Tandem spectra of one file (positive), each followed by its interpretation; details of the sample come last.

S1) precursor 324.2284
138.091:11[C8H12NO+] 152.107:2 164.107:2 187.145:4 202.159:3 220.170:100[C14H22NO+] 241.086:3 253.086:3 260.201:4 277.228:53 324.228:46[C17H30N3O3+ precursor]
-> Ion formula probably C17H30N3O3+. Confidence 0.81. tR 128 s.

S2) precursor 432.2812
87.044:4 89.060:100[C4H9O2+ from *CCOCCO] 96.936:3 133.086:66[C6H13O3+ from *CCOCCOCCO] 177.112:21[C8H17O4+ from *CCOCCOCCOCCO] 179.834:3 218.127:4 221.138:4 305.708:3 415.253:26[C18H39O10+ loss of NH3]
-> Likely Nonaethylene glycol, OCCOCCOCCOCCOCCOCCOCCOCCOCCO (C18H38O10, [M+NH4]+). Confidence 0.88. tR 128 s.
Possible structures for C18H38O10 [M+NH4]+ (probability): Nonaethylene glycol, OCCOCCOCCOCCOCCOCCOCCOCCOCCO (0.88); not listed (0.12)

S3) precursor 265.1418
79.055:4[C6H7+] 87.044:3[C4H7O2+] 95.050:4[C6H7O+] 97.065:4[C6H9O+] 105.034:14[C7H5O+] 107.049:5[C7H7O+] 117.070:3[C9H9+] 121.065:3[C8H9O+] 129.070:3[C10H9+] 145.065:4[C10H9O+] 159.008:4 183.081:3[C13H11O+ loss of C2H10O3] 201.128:3[C14H17O+ loss of CH2O2 + H2O] 229.086:4 229.122:3[C15H17O2+ loss of 2 H2O] 247.098:4 247.133:5[C15H19O3+ loss of H2O] 265.141:100[C15H21O4+ precursor]
-> Ion C15H21O4+, likely [M+H]+ of C15H20O4; structure open. Confidence 0.75. tR 146 s.

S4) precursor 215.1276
81.070:19[C6H9+] 88.076:61 95.086:17[C7H11+] 97.065:37[C6H9O+] 111.044:19[C6H7O2+] 112.076:29 113.060:17[C6H9O2+] 119.086:19[C9H11+ loss of C2H8O4] 123.080:21[C8H11O+ loss of C3H8O3] 123.117:31[C9H15+ loss of C2H4O4] 125.060:19[C7H9O2+ loss of C4H10O2] 133.101:33[C10H13+ loss of CH6O4] 137.096:26[C9H13O+ loss of C2H6O3] 151.112:100[C10H15O+ loss of CH2O2 + H2O] 155.070:20[C8H11O3+ loss of C3H8O] 179.107:67[C11H15O2+ loss of 2 H2O] 197.117:27[C11H17O3+ loss of H2O] 215.128:17[C11H19O4+ precursor]
-> A weak lead: FA 11:2;O2, C11H18O4, [M+H]+. Confidence 0.55. tR 128 s.

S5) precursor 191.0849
78.037:12[C2H8NS+] 102.037:16[C4H8NS+ loss of C3H7NO2] 103.021:53[C4H7OS+ loss of C3H8N2O] 105.963:17 114.038:16[C5H8NS+ loss of C2H7NO2] 114.055:100[C5H8NO2+ loss of C2H7NS] 117.070:9 120.048:59[C4H10NOS+ loss of C3H5NO] 131.064:11[C5H11N2S+ loss of C2H4O2] 131.085:21 132.048:14[C5H10NOS+ loss of C2H5NO] 145.065:9 145.101:18 149.074:52[C5H13N2OS+ loss of C2H2O] 167.977:11 173.096:22 174.059:13[C7H12NO2S+ loss of NH3] 191.085:57[C7H15N2O2S+ precursor]
-> Ion C7H15N2O2S+, likely [M+H]+ of C7H14N2O2S; structure open. Confidence 0.86. tR 122 s.
Possible structures for C7H14N2O2S [M+H]+ (probability): S-[2-(3-aminopropanoylamino)ethyl] ethanethioate, CC(=O)SCCNC(=O)CCN (0.38); CC(=O)NCCC(=O)SCCN (in silico) (0.04); not listed (0.58)

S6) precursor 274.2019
81.070:14[C6H9+] 97.065:26[C6H9O+] 107.049:36[C7H7O+] 111.044:17[C6H7O2+] 133.101:21[C10H13+] 143.086:14[C11H11+] 147.116:15[C11H15+] 151.112:16 154.159:20[C10H20N+] 157.101:16[C12H13+] 175.112:25[C12H15O+ loss of C2H13NO3] 179.107:17[C11H15O2+ loss of C3H13NO2] 193.123:47[C12H17O2+ loss of C2H11NO2] 203.107:32 211.133:34[C12H19O3+ loss of C2H9NO] 221.118:58 232.928:21 239.128:100
-> Ion formula probably C14H28NO4+. Confidence 0.82. tR 141 s.

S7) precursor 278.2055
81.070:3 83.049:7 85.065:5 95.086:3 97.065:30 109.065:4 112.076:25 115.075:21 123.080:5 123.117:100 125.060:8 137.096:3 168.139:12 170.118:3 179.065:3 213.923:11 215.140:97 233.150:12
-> Losses from the precursor: C2H7N to 233.150. tR 122 s.

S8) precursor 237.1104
95.049:3[C6H7O+] 97.065:6[C6H9O+] 109.065:4[C7H9O+] 119.049:5[C8H7O+] 120.053:4 137.060:5[C8H9O2+] 165.070:4[C13H9+ loss of H8O4] 166.078:4 173.096:3[C12H13O+ loss of CH2O2 + H2O] 177.092:4[C11H13O2+ loss of C2H4O2] 191.086:6 194.073:5 209.096:8 213.923:5 219.081:5 219.102:7[C13H15O3+ loss of H2O] 219.157:13 237.111:100[C13H17O4+ precursor]
-> Ion formula probably C13H17O4+. This scan alone may not settle the call. Confidence 0.79. tR 133 s.

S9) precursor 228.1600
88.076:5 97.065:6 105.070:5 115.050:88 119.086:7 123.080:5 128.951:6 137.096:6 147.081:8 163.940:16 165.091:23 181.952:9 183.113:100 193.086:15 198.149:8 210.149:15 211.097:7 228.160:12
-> Ion formula probably C12H22NO3+. This scan alone may not settle the call. Much of the strong signal is not assigned to this ion. tR 139 s.

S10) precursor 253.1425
84.960:21 95.049:5[C6H7O+] 97.065:7[C6H9O+] 105.070:4[C8H9+] 107.049:5[C7H7O+] 111.044:6[C6H7O2+] 123.081:6[C8H11O+] 125.060:4[C7H9O2+] 139.075:9[C8H11O2+] 171.117:4 195.099:15[C9H16NaO3+ loss of C3H6O] 208.079:29 217.123:5 230.070:26 235.096:5 235.132:7[C12H20NaO3+ loss of H2O] 248.080:8 253.141:100[C12H22NaO4+ precursor]
-> Ion C12H22NaO4+, likely [M+Na]+ of C12H22O4; structure open. Confidence 0.83. tR 136 s.

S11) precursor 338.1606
107.049:4[C7H7O+] 145.065:7[C10H9O+] 169.065:5[C12H9O+] 181.065:5[C13H9O+] 183.080:9[C13H11O+] 193.101:16[C15H13+] 196.089:4 197.096:11[C14H13O+] 209.097:24[C15H13O+] 211.112:20[C15H15O+] 221.096:33[C16H13O+] 237.091:89[C16H13O2+] 239.107:71[C16H15O2+ loss of CH9NO4] 249.091:17[C17H13O2+ loss of H11NO4] 255.102:18[C16H15O3+ loss of CH9NO3] 267.102:25[C17H15O3+ loss of H9NO3] 285.112:100[C17H17O4+ loss of 2 H2O + NH3] 303.123:41[C17H19O5+ loss of H2O + NH3]
-> Ion C17H24NO6+, likely [M+NH4]+ of C17H20O6; structure open. Confidence 0.84. tR 135 s.

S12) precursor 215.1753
81.070:5[C6H9+] 83.049:4[C5H7O+] 88.076:69[C4H10NO+] 95.086:4[C7H11+] 97.065:10[C6H9O+] 112.076:38[C6H10NO+] 123.081:18[C8H11O+ loss of C3H12N2O] 123.117:40[C9H15+ loss of C2H8N2O2] 124.112:6[C8H14N+ loss of C3H9NO2] 133.101:5[C10H13+ loss of CH10N2O2] 137.096:4[C9H13O+ loss of C2H10N2O] 138.128:5[C9H16N+ loss of C2H7NO2] 151.112:14[C10H15O+ loss of CH8N2O] 168.138:15[C10H18NO+ loss of CH5NO] 169.134:16[C9H17N2O+ loss of C2H6O] 179.107:10 197.118:4 215.176:100[C11H23N2O2+ precursor]
-> Ion C11H23N2O2+, likely [M+H]+ of C11H22N2O2; structure open. Confidence 0.88. tR 124 s.

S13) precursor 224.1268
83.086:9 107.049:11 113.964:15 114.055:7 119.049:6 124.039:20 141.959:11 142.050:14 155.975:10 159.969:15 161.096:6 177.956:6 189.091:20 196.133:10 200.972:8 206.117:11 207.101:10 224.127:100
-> Ion formula probably C10H19NNaO3+. This ion alone may not settle the call. tR 147 s.

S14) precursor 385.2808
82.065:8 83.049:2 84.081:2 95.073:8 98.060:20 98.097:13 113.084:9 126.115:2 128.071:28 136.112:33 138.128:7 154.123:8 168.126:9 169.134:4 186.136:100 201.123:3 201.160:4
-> Candidate ion formulas, none certain: C19H37N4O4+ (98% of fragment height). By mass alone: 138.128 C9H16N+, 136.112 C9H14N+, 98.097 C6H12N+, 82.065 C5H8N+. tR 139 s.

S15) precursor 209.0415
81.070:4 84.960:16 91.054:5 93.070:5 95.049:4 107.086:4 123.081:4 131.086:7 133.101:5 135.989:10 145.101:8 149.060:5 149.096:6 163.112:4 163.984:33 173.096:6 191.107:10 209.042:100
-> Losses from the precursor: C2H7N to 163.984. By mass alone: 81.070 C6H9+. tR 149 s.

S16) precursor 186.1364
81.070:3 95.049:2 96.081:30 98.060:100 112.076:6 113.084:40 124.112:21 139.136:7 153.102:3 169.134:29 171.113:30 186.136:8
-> By mass alone: 124.112 C8H14N+. tR 125 s.

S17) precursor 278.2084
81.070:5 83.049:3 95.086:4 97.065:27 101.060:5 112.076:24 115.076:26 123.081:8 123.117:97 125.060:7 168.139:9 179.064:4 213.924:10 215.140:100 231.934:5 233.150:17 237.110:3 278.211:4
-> Losses from the precursor: C2H7N to 233.150. By mass alone: 123.117 C9H15+, 81.070 C6H9+. tR 122 s.

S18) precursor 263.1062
91.054:15[C7H7+] 107.049:10[C7H7O+] 115.055:16[C9H7+] 117.070:21[C9H9+] 119.049:12[C8H7O+] 133.029:49[C8H5O2+] 135.044:41[C8H7O2+] 147.044:4[C9H7O2+] 202.078:20 215.086:4[C17H11+ loss of CH4O2] 217.102:80[C17H13+ loss of CH2O2] 226.078:6 227.086:22[C18H11+ loss of 2 H2O] 228.093:5 231.080:5[C17H11O+ loss of CH4O] 245.096:100[C18H13O+ loss of H2O] 245.118:4 263.106:46[C18H15O2+ precursor]
-> Ion C18H15O2+, likely [M+H]+ of C18H14O2; structure open. Confidence 0.85. tR 135 s.

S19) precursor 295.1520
90.977:5 117.070:1[C9H9+] 123.042:3[C5H8NaO2+] 123.080:1[C8H11O+] 137.057:1[C6H10NaO2+] 158.964:3 179.069:4[C8H12NaO3+] 181.101:1 195.100:6 207.100:1 219.214:1 226.953:1 237.110:15 259.134:1 263.089:2 277.106:4 277.142:4[C14H22NaO4+ loss of H2O] 295.152:100[C14H24NaO5+ precursor]
-> Ion C14H24NaO5+, likely [M+Na]+ of C14H24O5; structure open. This scan alone may not settle the call. Confidence 0.72. tR 124 s.
Possible structures for C14H24O5 [M+Na]+ (probability): CC(CC1COC(C)(C)O1)C1OC(C)(C)OC1C=O (0.08); CC=CC1OC(C)(C)OC1C(O)C1COC(C)(C)O1 (0.04); not listed (0.88)

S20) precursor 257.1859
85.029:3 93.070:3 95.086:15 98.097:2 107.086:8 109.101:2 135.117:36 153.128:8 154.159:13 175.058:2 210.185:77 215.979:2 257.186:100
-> Ion formula probably C13H25N2O3+. tR 122 s.

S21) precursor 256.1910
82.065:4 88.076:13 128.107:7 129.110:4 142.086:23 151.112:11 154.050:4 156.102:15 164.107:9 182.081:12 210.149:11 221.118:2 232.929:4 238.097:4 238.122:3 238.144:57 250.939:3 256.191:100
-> Losses from the precursor: C2H6O to 210.149. By mass alone: 88.076 C4H10NO+, 82.065 C5H8N+. tR 131 s.

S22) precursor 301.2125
81.070:4[C6H9+] 83.086:3 84.081:3 98.096:3 100.076:8[C5H10NO+] 108.081:6[C7H10N+] 110.097:38[C7H12N+] 112.112:5[C7H14N+] 115.087:3 138.128:4 140.107:11[C8H14NO+] 154.123:7[C9H16NO+] 155.131:9 156.139:17[C9H18NO+] 168.138:100[C10H18NO+] 185.129:25[C9H17N2O2+] 241.191:4 301.213:56[C15H29N2O4+ precursor]
-> Ion C15H29N2O4+, likely [M+H]+ of C15H28N2O4; structure open. Confidence 0.72. tR 125 s.

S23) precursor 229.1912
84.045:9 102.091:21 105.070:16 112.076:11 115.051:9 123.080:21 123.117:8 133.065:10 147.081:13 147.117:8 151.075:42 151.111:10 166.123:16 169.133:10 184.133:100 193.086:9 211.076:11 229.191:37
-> Losses from the precursor: C2H7N to 184.133. By mass alone: 123.117 C9H15+, 84.045 C4H6NO+. tR 138 s.

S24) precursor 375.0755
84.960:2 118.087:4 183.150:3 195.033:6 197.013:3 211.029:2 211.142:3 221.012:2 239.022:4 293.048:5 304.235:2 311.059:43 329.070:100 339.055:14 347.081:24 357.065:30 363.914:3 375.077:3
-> Candidate ion formulas, none certain: C16H15N4O5S+ (81% of fragment height); C18H16ClN2O5+ (81% of fragment height). Losses from the precursor: H2O to 357.065, CO to 347.081, CH2O2 to 329.070, CH2O2 + H2O to 311.059. tR 145 s.

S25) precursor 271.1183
79.054:30[C6H7+] 81.070:36[C6H9+] 97.065:42[C6H9O+] 105.070:31[C8H9+] 107.049:66[C7H7O+] 111.044:29[C6H7O2+] 111.080:35[C7H11O+] 119.086:33[C9H11+] 123.042:48 123.080:42[C8H11O+] 125.060:32[C7H9O2+] 137.058:37 139.076:50[C8H11O2+] 165.048:69 181.097:44 197.079:100 253.126:37 271.120:82[C13H19O6+ precursor]
-> Ion formula probably C13H19O6+. Confidence 0.56. tR 138 s.

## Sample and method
Organism: Marinobacter
MS platform: Q Exactive
Preparation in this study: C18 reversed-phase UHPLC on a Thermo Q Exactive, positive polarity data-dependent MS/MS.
Project: Bacterial inhibitory zone exp 20190118
